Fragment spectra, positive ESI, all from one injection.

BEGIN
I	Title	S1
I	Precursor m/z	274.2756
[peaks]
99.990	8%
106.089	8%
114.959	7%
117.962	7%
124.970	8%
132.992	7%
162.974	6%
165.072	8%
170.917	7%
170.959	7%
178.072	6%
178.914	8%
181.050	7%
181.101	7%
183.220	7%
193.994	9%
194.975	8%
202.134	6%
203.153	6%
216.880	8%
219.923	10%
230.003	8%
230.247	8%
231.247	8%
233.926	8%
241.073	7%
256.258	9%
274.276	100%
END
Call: The ion is C16H36NO2+. A better scan would help confirm this. RT 6.9 min.

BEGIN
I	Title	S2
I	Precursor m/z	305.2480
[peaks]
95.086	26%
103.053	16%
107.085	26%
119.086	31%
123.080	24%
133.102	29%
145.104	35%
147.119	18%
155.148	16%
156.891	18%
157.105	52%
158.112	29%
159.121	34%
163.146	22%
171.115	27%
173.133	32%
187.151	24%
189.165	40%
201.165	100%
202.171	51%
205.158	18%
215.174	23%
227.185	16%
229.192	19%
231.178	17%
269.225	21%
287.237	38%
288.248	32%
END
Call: The ion is C20H33O2+. Much of the strong signal is not assigned to this ion. RT 10.0 min.

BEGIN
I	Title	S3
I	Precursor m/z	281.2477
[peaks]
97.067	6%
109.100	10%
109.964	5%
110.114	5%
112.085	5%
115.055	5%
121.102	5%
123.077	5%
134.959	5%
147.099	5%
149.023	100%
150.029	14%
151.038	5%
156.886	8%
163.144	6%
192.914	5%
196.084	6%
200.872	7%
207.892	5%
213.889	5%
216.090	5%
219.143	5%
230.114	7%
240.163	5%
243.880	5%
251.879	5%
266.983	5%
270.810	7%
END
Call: Best ion formula, uncertain: C18H33O2+. A better scan would help confirm this. Much of the strong signal is not assigned to this ion. RT 10.0 min.

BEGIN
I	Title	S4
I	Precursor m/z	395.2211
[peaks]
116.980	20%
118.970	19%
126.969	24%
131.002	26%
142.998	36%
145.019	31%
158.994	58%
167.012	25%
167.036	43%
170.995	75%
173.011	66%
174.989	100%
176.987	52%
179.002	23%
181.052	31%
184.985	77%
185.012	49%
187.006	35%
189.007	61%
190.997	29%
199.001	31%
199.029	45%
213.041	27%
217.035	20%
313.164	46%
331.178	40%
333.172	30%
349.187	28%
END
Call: Reads as metal adduct ion. Confidence 0.71. RT 11.5 min.

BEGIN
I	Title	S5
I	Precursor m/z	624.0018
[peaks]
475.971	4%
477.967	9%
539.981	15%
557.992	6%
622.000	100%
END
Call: Reads as inorganic or metal-containing ion. Confidence 0.80. RT 13.6 min.

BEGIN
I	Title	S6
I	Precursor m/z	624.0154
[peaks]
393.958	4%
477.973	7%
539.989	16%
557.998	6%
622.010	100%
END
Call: Reads as inorganic or metal-containing ion. Confidence 0.80. RT 14.1 min.

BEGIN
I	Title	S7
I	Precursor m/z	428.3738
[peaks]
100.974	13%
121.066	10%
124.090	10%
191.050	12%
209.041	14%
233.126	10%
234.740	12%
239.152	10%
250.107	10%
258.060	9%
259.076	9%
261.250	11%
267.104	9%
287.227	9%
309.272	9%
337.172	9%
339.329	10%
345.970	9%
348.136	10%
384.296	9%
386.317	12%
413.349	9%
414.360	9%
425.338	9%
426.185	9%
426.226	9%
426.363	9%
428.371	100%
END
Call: Best ion formula, uncertain: C25H50NO4+. A better scan would help confirm this. RT 14.3 min.

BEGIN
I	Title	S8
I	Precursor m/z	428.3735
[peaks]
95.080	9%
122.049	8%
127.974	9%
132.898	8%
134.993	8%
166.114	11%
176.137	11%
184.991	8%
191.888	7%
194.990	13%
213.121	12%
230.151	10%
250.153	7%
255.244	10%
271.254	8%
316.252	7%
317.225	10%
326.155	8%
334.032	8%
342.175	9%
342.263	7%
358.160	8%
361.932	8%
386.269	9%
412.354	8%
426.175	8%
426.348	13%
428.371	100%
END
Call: Best ion formula, uncertain: C25H50NO4+. A better scan would help confirm this. RT 14.4 min.

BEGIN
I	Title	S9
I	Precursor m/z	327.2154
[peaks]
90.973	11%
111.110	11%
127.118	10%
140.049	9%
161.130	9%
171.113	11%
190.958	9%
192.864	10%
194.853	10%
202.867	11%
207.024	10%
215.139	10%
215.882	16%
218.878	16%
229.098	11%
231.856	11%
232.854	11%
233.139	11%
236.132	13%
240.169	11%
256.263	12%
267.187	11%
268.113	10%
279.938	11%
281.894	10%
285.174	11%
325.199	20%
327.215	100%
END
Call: Best ion formula, uncertain: C18H31O5+. The call may need more than this one scan. Much of the strong signal is not assigned to this ion. RT 14.7 min.

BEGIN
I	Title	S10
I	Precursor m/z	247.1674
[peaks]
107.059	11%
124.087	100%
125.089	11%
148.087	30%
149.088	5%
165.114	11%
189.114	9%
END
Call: Best ion formula, uncertain: C12H19N6+. Confidence 0.74. RT 16.3 min.
Peaks: m/z 189.114 C10H13N4+ loss of C2H6N2; m/z 165.114 C8H13N4+ loss of C4H6N2; m/z 148.087 C8H10N3+ loss of C4H9N3; m/z 124.087 C6H10N3+; m/z 107.059 C6H7N2+

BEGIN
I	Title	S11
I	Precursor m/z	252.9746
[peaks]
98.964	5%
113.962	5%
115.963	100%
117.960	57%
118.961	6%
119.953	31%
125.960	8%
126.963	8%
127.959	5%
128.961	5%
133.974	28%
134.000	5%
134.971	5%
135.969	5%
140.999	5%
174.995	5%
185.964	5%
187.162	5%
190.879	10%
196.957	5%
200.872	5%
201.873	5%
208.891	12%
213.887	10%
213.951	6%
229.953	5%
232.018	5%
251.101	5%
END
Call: Reads as inorganic or metal-containing ion. Confidence 0.80. RT 16.3 min.

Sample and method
Acquired on: maXis
Method: aqueous extract, maXis
Run type: blank
Dataset: Human dataset
